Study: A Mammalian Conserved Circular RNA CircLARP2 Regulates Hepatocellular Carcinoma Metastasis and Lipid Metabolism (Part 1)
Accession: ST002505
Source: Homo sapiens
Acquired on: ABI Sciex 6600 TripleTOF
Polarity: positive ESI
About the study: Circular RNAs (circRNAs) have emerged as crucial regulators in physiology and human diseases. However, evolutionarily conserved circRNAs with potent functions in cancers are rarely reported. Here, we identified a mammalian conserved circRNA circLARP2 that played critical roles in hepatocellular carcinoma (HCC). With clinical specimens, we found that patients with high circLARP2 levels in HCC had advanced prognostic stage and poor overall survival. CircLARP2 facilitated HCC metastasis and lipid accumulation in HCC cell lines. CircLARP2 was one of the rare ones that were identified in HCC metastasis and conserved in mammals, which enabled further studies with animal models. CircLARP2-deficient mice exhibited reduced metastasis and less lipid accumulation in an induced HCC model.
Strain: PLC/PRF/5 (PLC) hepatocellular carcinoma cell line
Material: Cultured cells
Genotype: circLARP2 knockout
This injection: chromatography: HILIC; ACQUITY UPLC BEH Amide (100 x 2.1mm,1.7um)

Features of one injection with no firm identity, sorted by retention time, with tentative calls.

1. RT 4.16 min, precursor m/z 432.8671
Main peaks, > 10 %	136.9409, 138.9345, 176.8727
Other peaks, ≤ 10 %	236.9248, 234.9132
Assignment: Reads as inorganic or metal-containing ion.

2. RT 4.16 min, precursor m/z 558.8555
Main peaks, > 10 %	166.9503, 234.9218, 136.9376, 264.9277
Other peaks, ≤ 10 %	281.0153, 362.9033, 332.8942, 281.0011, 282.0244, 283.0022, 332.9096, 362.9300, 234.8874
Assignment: Reads as inorganic or metal-containing ion.

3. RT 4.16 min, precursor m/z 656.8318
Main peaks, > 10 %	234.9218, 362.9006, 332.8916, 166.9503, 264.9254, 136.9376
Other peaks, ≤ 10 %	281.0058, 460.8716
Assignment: Reads as inorganic or metal-containing ion.

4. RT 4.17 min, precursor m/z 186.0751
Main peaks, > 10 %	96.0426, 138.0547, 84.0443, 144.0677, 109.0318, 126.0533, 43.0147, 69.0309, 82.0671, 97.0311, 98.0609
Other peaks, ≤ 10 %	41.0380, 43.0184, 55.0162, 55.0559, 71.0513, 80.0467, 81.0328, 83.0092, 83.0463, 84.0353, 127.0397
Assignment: Ion formula C8H12NO4+; adduct and structure open. A better scan would help confirm this.

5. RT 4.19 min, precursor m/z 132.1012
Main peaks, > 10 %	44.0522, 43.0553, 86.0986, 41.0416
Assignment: Ion formula C6H14NO2+; adduct and structure open. A better scan would help confirm this. Some main peaks are unassigned, so the spectrum may be mixed.

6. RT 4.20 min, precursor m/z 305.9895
Main peaks, > 10 %	208.0118 [C7H8NNaO3P+ (H3PO4 lost)]
Other peaks, ≤ 10 %	109.9227, 136.9441, 109.9095
Assignment: Likely formula C7H11NO7P2 ([M+Na]+, ion C7H11NNaO7P2+). A better scan would help confirm this.
Ranked candidates for C7H11NO7P2 [M+Na]+: Risedronate, O=P(O)(O)C(O)(Cc1cccnc1)P(=O)(O)O 0.23; (1-phosphonooxy-2-pyridin-3-ylethyl)phosphonic acid, O=P(O)(O)OC(Cc1cccnc1)P(=O)(O)O 0.10; O=P(O)(O)OC(Cc1ccccn1)P(=O)(O)O (in silico) 0.03; none of these 0.64

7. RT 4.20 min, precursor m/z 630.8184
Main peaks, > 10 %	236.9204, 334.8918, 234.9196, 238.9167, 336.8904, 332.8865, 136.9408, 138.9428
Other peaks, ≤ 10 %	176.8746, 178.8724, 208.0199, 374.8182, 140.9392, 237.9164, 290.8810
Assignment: Reads as inorganic or metal-containing ion.

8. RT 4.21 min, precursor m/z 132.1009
Main peaks, > 10 %	44.0494 [C2H6N+ (C4H8O2 lost)], 43.0553 [C3H7+ (C3H7NO2 lost)], 41.0407, 86.0973 [C5H12N+ (CH2O2 lost)]
Other peaks, ≤ 10 %	55.0548 [C4H7+ (C2H7NO2 lost)], 55.0225, 69.0683
Assignment: [M+H]+ of C6H13NO2; a weak lead is Isoleucine, CCC(C)C(N)C(=O)O or something close to it. Likely class: Carboxylic acids and derivatives.
Ranked candidates for C6H13NO2 [M+H]+: Isoleucine, CCC(C)C(N)C(=O)O 0.55; Leucine, CC(C)CC(N)C(=O)O 0.16; none of these 0.29

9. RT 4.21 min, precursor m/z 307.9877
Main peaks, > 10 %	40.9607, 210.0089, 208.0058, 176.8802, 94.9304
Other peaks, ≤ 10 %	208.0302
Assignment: Reads as inorganic or metal-containing ion.

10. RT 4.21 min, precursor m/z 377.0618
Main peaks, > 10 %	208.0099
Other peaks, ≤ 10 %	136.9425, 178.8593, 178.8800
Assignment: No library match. Tentative formulas, best first: C16H13N2O9+ (score 0.10, explains 54%).

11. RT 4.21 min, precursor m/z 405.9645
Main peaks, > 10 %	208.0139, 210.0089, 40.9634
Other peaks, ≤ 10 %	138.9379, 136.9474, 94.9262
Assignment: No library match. Tentative formulas, best first: C11H8N3O10S2+ (score 0.15, explains 83%).

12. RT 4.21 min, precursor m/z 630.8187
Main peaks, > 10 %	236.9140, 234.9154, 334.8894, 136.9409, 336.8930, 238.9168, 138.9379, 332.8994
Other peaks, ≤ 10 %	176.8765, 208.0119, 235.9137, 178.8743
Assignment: Reads as inorganic or metal-containing ion.

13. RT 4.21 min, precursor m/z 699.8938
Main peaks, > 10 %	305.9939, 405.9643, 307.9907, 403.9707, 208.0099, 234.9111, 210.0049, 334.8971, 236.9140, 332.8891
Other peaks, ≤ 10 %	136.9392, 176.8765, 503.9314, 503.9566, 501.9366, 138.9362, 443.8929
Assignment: Reads as inorganic or metal-containing ion.

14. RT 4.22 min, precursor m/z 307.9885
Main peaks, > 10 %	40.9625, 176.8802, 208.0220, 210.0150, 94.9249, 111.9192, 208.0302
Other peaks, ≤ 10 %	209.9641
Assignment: Reads as inorganic or metal-containing ion.

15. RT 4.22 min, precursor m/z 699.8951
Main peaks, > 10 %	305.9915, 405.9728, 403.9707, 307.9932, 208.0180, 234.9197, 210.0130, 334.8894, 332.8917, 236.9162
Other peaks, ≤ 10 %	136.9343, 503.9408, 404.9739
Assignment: Reads as inorganic or metal-containing ion.
